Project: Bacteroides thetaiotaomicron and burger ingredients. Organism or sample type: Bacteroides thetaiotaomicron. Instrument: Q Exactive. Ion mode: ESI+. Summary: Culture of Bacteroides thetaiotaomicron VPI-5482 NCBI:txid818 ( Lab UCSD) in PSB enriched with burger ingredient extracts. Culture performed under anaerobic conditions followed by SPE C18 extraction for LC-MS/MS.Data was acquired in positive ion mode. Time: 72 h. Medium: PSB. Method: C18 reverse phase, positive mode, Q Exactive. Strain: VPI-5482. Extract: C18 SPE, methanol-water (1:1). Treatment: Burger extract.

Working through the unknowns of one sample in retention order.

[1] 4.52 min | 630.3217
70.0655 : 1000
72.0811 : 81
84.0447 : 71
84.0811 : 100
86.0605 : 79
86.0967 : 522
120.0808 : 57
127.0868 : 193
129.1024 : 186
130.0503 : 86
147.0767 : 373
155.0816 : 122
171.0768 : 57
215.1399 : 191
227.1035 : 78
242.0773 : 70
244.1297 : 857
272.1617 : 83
Fragments with one fitting formula: 171.0768 C7H11N2O3+, 155.0816 C7H11N2O2+, 147.0767 C5H11N2O3+, 130.0503 C5H8NO3+, 129.1024 C6H13N2O+, 127.0868 C6H11N2O+, 120.0808 C8H10N+, 86.0967 C5H12N+, 86.0605 C4H8NO+, 84.0811 C5H10N+, 84.0447 C4H6NO+, 72.0811 C4H10N+, 70.0655 C4H8N+. No formula scored well. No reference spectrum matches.

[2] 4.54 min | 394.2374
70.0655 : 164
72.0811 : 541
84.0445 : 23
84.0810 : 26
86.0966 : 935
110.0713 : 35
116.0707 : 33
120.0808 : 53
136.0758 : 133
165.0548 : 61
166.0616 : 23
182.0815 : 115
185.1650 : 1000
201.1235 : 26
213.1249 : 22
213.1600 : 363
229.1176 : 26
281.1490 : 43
Fragments with one fitting formula: 136.0758 C8H10NO+, 120.0808 C8H10N+, 86.0966 C5H12N+, 72.0811 C4H10N+, 70.0655 C4H8N+. Candidate ion formulas, none certain: C17H36N3O5S+, score 0.44. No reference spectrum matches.

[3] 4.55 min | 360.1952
56.0501 : 141 C3H6N+
61.0112 : 32
70.0655 : 902 C4H8N+
86.0966 : 82 C5H12N+
104.0529 : 381 C4H10NS+
116.0707 : 36
120.0809 : 62 C8H10N+
132.1020 : 21
181.0974 : 67 C9H13N2O2+
183.1492 : 21
201.1057 : 118 C9H17N2OS+
213.1235 : 80 C10H17N2O3+
217.1339 : 94 C13H17N2O+
229.1030 : 70
229.1550 : 1000 C11H21N2O3+
245.1288 : 54 C14H17N2O2+
342.1853 : 16
360.1954 : 177 C16H30N3O4S+ (precursor)
Likely formula C16H29N3O4S ([M+H]+, ion C16H30N3O4S+).
Chance of each structure for C16H29N3O4S [M+H]+: Met-Pro-Leu, CSCCC(N)C(=O)N1CCCC1C(=O)NC(CC(C)C)C(=O)O: 20% | Met-Pro-Ile, CCC(C)C(NC(=O)C1CCCN1C(=O)C(N)CCSC)C(=O)O: 17% | not listed: 63%

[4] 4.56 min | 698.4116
70.0656 : 1000 C4H8N+
72.0810 : 93 C4H10N+
74.0602 : 34
84.0811 : 35
86.0967 : 99 C5H12N+
143.1179 : 91 C7H15N2O+
171.1132 : 103 C8H15N2O2+
183.1494 : 635 C10H19N2O+
199.1080 : 67 C9H15N2O3+
211.1443 : 375 C11H19N2O2+
215.1401 : 91 C10H19N2O3+
217.1185 : 525 C9H17N2O4+
268.1657 : 88 C13H22N3O3+
294.1820 : 140 C15H24N3O3+
312.1927 : 361
318.1656 : 136 C13H24N3O6+
383.2300 : 58 C18H31N4O5+
528.2999 : 49 C19H42N7O10+
Likely formula C32H55N7O10 ([M+H]+, ion C32H56N7O10+).

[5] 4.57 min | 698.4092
70.0655 : 1000 C4H8N+
72.0811 : 55 C4H10N+
84.0809 : 43 C5H10N+
86.0967 : 86 C5H12N+
143.1181 : 98 C7H15N2O+
171.1132 : 86 C8H15N2O2+
183.1494 : 611 C10H19N2O+
199.1079 : 98 C9H15N2O3+
211.1446 : 315 C11H19N2O2+
215.1398 : 99 C10H19N2O3+
217.1187 : 446 C9H17N2O4+
268.1664 : 102 C13H22N3O3+
294.1809 : 103 C15H24N3O3+
312.1920 : 323 C15H26N3O4+
318.1663 : 114 C13H24N3O6+
383.2264 : 34
482.2976 : 37
528.3031 : 46 C24H42N5O8+
Likely formula C32H55N7O10 ([M+H]+, ion C32H56N7O10+).

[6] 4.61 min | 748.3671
70.0655 : 1000 C4H8N+
84.0810 : 182 C5H10N+
86.0965 : 40
116.0709 : 69 C5H10NO2+
129.1024 : 266 C6H13N2O+
130.0865 : 83 C6H12NO2+
147.1128 : 214 C6H15N2O2+
167.0818 : 93 C8H11N2O2+
185.0919 : 141 C8H13N2O3+
203.1031 : 35
209.1297 : 46 C11H17N2O2+
217.1339 : 302 C13H17N2O+
226.1555 : 157 C11H20N3O2+
233.0954 : 167
244.1659 : 453 C11H22N3O3+
245.1293 : 70 C14H17N2O2+
247.0756 : 43
261.0903 : 105
Likely CSCCC(NC(=O)C(N)CCC(=O)O)C(=O)N1CCCC1C(=O)NC(Cc1ccccc1)C(=O)N1CCCC1C(=O)NC(CCCCN)C(=O)O or a close isomer (C35H53N7O9S, [M+H]+).
Chance of each structure for C35H53N7O9S [M+H]+: CSCCC(NC(=O)C(N)CCC(=O)O)C(=O)N1CCCC1C(=O)NC(Cc1ccccc1)C(=O)N1CCCC1C(=O)NC(CCCCN)C(=O)O: 78% | not listed: 22%

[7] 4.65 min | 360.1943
56.0500 : 95 C3H6N+
61.0112 : 24
70.0655 : 1000 C4H8N+
86.0966 : 269 C5H12N+
87.0999 : 63
98.0600 : 19
104.0529 : 335 C4H10NS+
116.0707 : 68 C5H10NO2+
120.0809 : 115 C8H10N+
132.1020 : 28
181.0973 : 59 C9H13N2O2+
201.1060 : 107 C9H17N2OS+
213.1235 : 180 C10H17N2O3+
217.1338 : 192 C13H17N2O+
229.1008 : 64 C10H17N2O2S+
229.1550 : 858 C11H21N2O3+
245.1288 : 110 C14H17N2O2+
360.1951 : 187 C16H30N3O4S+ (precursor)
Likely formula C16H29N3O4S ([M+H]+, ion C16H30N3O4S+). Likely class: Carboxylic acids and derivatives.
Chance of each structure for C16H29N3O4S [M+H]+: Met-Pro-Leu, CSCCC(N)C(=O)N1CCCC1C(=O)NC(CC(C)C)C(=O)O: 20% | Met-Pro-Ile, CCC(C)C(NC(=O)C1CCCN1C(=O)C(N)CCSC)C(=O)O: 17% | not listed: 63%

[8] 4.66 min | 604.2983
70.0655 : 1000 C4H8N+
72.0812 : 390 C4H10N+
86.0966 : 74 C5H12N+
98.0603 : 37
116.0708 : 220 C5H10NO2+
129.1025 : 37
136.0759 : 389 C8H10NO+
169.1337 : 382 C9H17N2O+
197.1286 : 195 C10H17N2O2+
201.1234 : 32
227.1028 : 311 C10H15N2O4+
229.1185 : 49 C10H17N2O4+
233.1288 : 256 C13H17N2O2+
261.1235 : 216 C14H17N2O3+
326.1719 : 120 C15H24N3O5+
342.1824 : 31
360.1928 : 47 C19H26N3O4+
489.2345 : 62 C24H33N4O7+
[M+H]+ of C29H41N5O9; a weak lead is beta-casochemotide-1, CC(C)C(NC(=O)C1CCCN1C(=O)C(N)Cc1ccc(O)cc1)C(=O)NC(CCC(=O)O)C(=O)N1CCCC1C(=O)O or something close to it.
Chance of each structure for C29H41N5O9 [M+H]+: beta-casochemotide-1, CC(C)C(NC(=O)C1CCCN1C(=O)C(N)Cc1ccc(O)cc1)C(=O)NC(CCC(=O)O)C(=O)N1CCCC1C(=O)O: 49% | not listed: 51%

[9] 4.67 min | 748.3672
70.0655 : 1000 C4H8N+
84.0810 : 175 C5H10N+
86.0966 : 59 C5H12N+
101.1074 : 56 C5H13N2+
116.0706 : 54 C5H10NO2+
120.0810 : 45 C8H10N+
129.1024 : 227 C6H13N2O+
130.0865 : 51 C6H12NO2+
147.1129 : 232 C6H15N2O2+
167.0814 : 114 C8H11N2O2+
171.0769 : 50 C7H11N2O3+
185.0921 : 168 C8H13N2O3+
217.1337 : 271 C13H17N2O+
226.1555 : 204 C11H20N3O2+
233.0958 : 177
244.1658 : 526 C11H22N3O3+
245.1282 : 58 C14H17N2O2+
261.0906 : 105
Likely CSCCC(NC(=O)C(N)CCC(=O)O)C(=O)N1CCCC1C(=O)NC(Cc1ccccc1)C(=O)N1CCCC1C(=O)NC(CCCCN)C(=O)O or a close isomer (C35H53N7O9S, [M+H]+).
Chance of each structure for C35H53N7O9S [M+H]+: CSCCC(NC(=O)C(N)CCC(=O)O)C(=O)N1CCCC1C(=O)NC(Cc1ccccc1)C(=O)N1CCCC1C(=O)NC(CCCCN)C(=O)O: 78% | not listed: 22%

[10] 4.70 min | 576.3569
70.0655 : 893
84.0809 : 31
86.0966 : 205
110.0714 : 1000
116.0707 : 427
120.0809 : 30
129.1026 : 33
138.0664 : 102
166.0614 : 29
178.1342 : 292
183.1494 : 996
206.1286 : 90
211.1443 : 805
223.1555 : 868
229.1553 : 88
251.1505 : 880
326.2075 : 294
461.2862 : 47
Fragments with one fitting formula: 138.0664 C6H8N3O+, 116.0707 C5H10NO2+, 110.0714 C5H8N3+, 86.0966 C5H12N+, 70.0655 C4H8N+. No formula scored well. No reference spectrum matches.

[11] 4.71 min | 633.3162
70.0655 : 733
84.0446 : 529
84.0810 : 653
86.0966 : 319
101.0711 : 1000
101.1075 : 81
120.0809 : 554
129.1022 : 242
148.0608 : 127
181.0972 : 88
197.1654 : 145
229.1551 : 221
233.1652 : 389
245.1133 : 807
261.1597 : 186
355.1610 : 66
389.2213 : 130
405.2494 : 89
Fragments with one fitting formula: 148.0608 C5H10NO4+, 129.1022 C6H13N2O+, 120.0809 C8H10N+, 101.1075 C5H13N2+, 101.0711 C4H9N2O+, 86.0966 C5H12N+, 84.0810 C5H10N+, 84.0446 C4H6NO+, 70.0655 C4H8N+. No formula scored well. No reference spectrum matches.

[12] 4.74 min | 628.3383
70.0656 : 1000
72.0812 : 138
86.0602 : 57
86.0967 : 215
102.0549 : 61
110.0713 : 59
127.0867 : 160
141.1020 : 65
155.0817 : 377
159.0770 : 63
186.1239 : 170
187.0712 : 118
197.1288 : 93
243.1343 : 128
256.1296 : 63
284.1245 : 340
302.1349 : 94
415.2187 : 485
Fragments with one fitting formula: 159.0770 C6H11N2O3+, 155.0817 C7H11N2O2+, 127.0867 C6H11N2O+, 110.0713 C5H8N3+, 102.0549 C4H8NO2+, 86.0967 C5H12N+, 86.0602 C4H8NO+, 72.0812 C4H10N+, 70.0656 C4H8N+. No formula scored well. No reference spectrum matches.

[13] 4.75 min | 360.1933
56.0500 : 50 C3H6N+
70.0655 : 1000 C4H8N+
86.0966 : 234 C5H12N+
104.0530 : 157
116.0707 : 128 C5H10NO2+
120.0809 : 220 C8H10N+
132.1019 : 33
183.1130 : 25
201.1052 : 44
201.1234 : 58 C9H17N2O3+
213.1236 : 312 C10H17N2O3+
217.1339 : 314 C13H17N2O+
229.1027 : 24
229.1185 : 30
229.1551 : 385 C11H21N2O3+
245.1289 : 184 C14H17N2O2+
247.1291 : 25
360.1941 : 108 C19H26N3O4+ (precursor)
[M+H]+ of C19H25N3O4; a weak lead is Phe-Pro-Pro, NC(Cc1ccccc1)C(=O)N1CCCC1C(=O)N1CCCC1C(=O)O or something close to it. Likely class: Polypeptides.
Chance of each structure for C19H25N3O4 [M+H]+: Phe-Pro-Pro, NC(Cc1ccccc1)C(=O)N1CCCC1C(=O)N1CCCC1C(=O)O: 41% | not listed: 59%

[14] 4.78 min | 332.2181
60.0449 : 80 C2H6NO+
69.0703 : 39
70.0656 : 55 C4H8N+
72.0812 : 60 C4H10N+
86.0966 : 1000 C5H12N+
87.0556 : 40
114.0916 : 25
116.0708 : 31
120.0810 : 20
128.1072 : 24
132.1021 : 141 C6H14NO2+
146.1177 : 175 C7H16NO2+
159.1131 : 320 C7H15N2O2+
173.1287 : 459 C8H17N2O2+
175.0871 : 22
187.1079 : 61 C8H15N2O3+
201.1235 : 255 C9H17N2O3+
219.1343 : 281 C9H19N2O4+
[M+H]+ of C15H29N3O5; a weak lead is Leu-Ser-Ile, CCC(C)C(NC(=O)C(CO)NC(=O)C(N)CC(C)C)C(=O)O or something close to it.
Chance of each structure for C15H29N3O5 [M+H]+: Ile-Ser-Ile, CCC(C)C(N)C(=O)NC(CO)C(=O)NC(C(=O)O)C(C)CC: 11% | Leu-Ser-Leu, CC(C)CC(N)C(=O)NC(CO)C(=O)NC(CC(C)C)C(=O)O: 6% | Ile-Ser-Leu, CCC(C)C(N)C(=O)NC(CO)C(=O)NC(CC(C)C)C(=O)O: 4% | Leu-Ser-Ile, CCC(C)C(NC(=O)C(CO)NC(=O)C(N)CC(C)C)C(=O)O: 4% | not listed: 75%

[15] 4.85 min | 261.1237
68.0499 : 248 C4H6N+
70.0655 : 62 C4H8N+
85.0286 : 39
86.0320 : 16
86.0602 : 443 C4H8NO+
86.0965 : 19
91.0543 : 12
114.0552 : 13
120.0809 : 1000 C8H10N+
158.0967 : 13
160.1122 : 28
170.0695 : 29
170.0967 : 55 C12H12N+ (C2H5NO3 lost)
187.1231 : 175 C12H15N2+ (C2H2O3 lost)
215.1182 : 267 C13H15N2O+ (CH2O2 lost)
233.1288 : 119 C13H17N2O2+ (CO lost)
243.1131 : 39
261.1237 : 755 C14H17N2O3+ (precursor)
Likely cyclo(-L-Phe-D-6-Hyp), O=C1C(Cc2ccccc2)N=C(O)C2(O)CCCN12 or a close isomer (C14H16N2O3, [M+H]+).
Chance of each structure for C14H16N2O3 [M+H]+: cyclo(Phe-4-Hyp), O=C1C(Cc2ccccc2)N=C(O)C2CC(O)CN12: 30% | cyclo(-L-Phe-D-6-Hyp), O=C1C(Cc2ccccc2)N=C(O)C2(O)CCCN12: 22% | O=C1NC(Cc2ccccc2)C(=O)N2CCC(O)C12: 8% | 3S-hydroxylcyclo(S-Pro-S-Phe), O=C1NC(Cc2ccccc2)C(=O)N2C(O)CCC12: 6% | not listed: 34%
